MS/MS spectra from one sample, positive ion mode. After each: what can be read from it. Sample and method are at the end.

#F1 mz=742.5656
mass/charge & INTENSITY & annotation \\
133.0855 & 9 &  \\
177.1184 & 5 &  \\
311.2941 & 100 & C20H39O2+ \\
312.2979 & 29 &  \\
742.5656 & 5 & precursor \\
Tentatively CCCCCCCCCCCCCCCCCC(=O)OCCOCCOCCOCCOCCOCCOCCOCCOCCOCCO or a related isomer (C38H76O12, [M+NH4]+). Class: Fatty Acyls. (p = 0.69). tR 8.9 min.
Structure candidates for C38H76O12 [M+NH4]+, most likely first: CCCCCCCCCCCCCCCCCC(=O)OCCOCCOCCOCCOCCOCCOCCOCCOCCOCCO, p=0.69 | not listed, p=0.31

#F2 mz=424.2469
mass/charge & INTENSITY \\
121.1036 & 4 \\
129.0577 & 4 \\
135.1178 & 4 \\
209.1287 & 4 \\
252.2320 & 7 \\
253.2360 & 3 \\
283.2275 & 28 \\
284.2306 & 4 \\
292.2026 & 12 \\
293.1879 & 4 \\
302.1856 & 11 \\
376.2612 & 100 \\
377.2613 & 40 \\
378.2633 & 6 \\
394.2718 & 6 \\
Best ion formula, uncertain: C19H39NO7P+. tR 5.7 min.

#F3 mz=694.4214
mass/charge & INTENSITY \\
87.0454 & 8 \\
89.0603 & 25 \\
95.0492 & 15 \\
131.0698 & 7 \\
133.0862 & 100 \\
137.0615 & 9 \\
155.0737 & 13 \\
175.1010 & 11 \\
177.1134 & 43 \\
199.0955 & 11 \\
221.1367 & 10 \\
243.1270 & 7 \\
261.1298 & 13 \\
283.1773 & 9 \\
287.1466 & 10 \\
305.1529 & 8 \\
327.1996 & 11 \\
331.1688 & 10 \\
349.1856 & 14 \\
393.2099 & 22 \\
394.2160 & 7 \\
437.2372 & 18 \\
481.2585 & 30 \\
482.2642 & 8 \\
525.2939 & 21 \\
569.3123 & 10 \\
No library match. Formula: undetermined. By mass alone: 89.0603 C4H9O2+. Possible markers: 89.0603 (polyethylene glycol unit). tR 4.0 min.

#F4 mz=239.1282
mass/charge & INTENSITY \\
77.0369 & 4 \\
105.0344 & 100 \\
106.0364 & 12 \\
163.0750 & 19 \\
Best ion formula, uncertain: C13H19O4+. This spectrum alone may not be enough to confirm it. tR 4.6 min.

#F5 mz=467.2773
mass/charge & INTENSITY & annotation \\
81.0731 & 2 &  \\
95.0855 & 5 & C7H11+ \\
97.1026 & 3 &  \\
98.9847 & 14 & H4O4P+ \\
109.1001 & 2 &  \\
137.0004 & 2 &  \\
137.1306 & 2 &  \\
155.0108 & 51 & C3H8O5P+ \\
173.0245 & 2 &  \\
216.0620 & 2 &  \\
239.2400 & 5 &  \\
296.2967 & 14 &  \\
297.2965 & 3 &  \\
313.2732 & 52 & C19H37O3+ (loss of C3H7O5P) \\
314.2785 & 9 &  \\
327.2114 & 2 &  \\
327.2886 & 100 & C20H39O3+ (loss of C2H5O5P) \\
328.2947 & 19 &  \\
329.2944 & 3 &  \\
Tentatively the lipid LPG 16:0 (C22H45O9P, [M+H-H2O]+). (p = 0.59). tR 6.7 min.

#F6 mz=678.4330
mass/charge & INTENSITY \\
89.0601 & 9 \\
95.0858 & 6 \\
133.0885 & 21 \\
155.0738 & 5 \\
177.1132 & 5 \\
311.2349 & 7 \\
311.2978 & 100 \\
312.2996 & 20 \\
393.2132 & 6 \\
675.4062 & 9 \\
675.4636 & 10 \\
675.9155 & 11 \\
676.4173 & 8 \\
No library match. Formula: undetermined. By mass alone: 95.0858 C7H11+, 89.0601 C4H9O2+. tR 8.3 min.

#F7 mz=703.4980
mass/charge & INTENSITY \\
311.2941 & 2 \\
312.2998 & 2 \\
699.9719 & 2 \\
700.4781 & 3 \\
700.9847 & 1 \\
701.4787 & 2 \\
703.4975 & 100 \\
Best ion formula, uncertain: C36H72NaO11+. Another ion of the same compound would help confirm this. tR 8.9 min.

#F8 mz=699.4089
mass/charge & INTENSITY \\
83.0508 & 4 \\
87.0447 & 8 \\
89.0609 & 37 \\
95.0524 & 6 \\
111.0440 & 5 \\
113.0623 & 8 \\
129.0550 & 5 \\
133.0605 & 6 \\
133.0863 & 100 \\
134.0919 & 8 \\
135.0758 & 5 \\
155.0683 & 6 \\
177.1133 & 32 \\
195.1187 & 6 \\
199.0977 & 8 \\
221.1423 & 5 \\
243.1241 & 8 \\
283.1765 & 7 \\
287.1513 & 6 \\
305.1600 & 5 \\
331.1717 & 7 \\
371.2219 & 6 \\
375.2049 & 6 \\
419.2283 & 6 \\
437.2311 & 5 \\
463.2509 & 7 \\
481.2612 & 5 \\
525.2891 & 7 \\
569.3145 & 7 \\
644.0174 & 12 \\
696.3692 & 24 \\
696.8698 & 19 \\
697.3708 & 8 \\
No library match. Formula: undetermined. By mass alone: 87.0447 C4H7O2+. tR 4.0 min.

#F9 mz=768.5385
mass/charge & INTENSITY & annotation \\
376.2603 & 87 & C21H34N3O3+ \\
377.2633 & 22 &  \\
378.2647 & 3 &  \\
393.2865 & 6 & C21H37N4O3+ \\
394.2718 & 8 &  \\
395.2391 & 3 &  \\
395.2719 & 2 &  \\
395.7353 & 2 &  \\
398.2419 & 100 &  \\
399.2455 & 6 &  \\
404.2404 & 4 &  \\
404.7393 & 2 &  \\
[2M+NH4]+ of C21H33N3O3; best candidate, uncertain: CC(C)(C)C(=O)Nc1cc(NC(=O)C(C)(C)C)cc(NC(=O)C(C)(C)C)c1. Class: Benzene and substituted derivatives. Another ion of the same compound would help confirm this. (p = 0.64). tR 5.6 min.

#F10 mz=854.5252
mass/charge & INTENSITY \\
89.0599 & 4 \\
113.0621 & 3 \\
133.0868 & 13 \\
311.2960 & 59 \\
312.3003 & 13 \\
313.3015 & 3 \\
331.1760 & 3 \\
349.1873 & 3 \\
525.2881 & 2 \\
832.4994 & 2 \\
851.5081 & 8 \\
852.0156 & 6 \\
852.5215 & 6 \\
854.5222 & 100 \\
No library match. Formula: undetermined. By mass alone: 89.0599 C4H9O2+. tR 8.1 min.

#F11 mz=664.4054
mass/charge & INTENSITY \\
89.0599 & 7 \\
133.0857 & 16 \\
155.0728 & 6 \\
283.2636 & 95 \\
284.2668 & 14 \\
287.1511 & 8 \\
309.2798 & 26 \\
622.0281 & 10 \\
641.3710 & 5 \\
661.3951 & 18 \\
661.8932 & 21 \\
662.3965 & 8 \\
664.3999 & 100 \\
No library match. Formula candidates: C36H58NO10+ 0.11. By mass alone: 89.0599 C4H9O2+. tR 7.5 min.

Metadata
Organism: Leptospira
Acquired on: maXis
Run details: medium: minimal medium; method: C18 LC-MS/MS positive mode, maXis; strain: Paris
Data set: Leptospira-media-test
Keywords: Leptospira media
MassIVE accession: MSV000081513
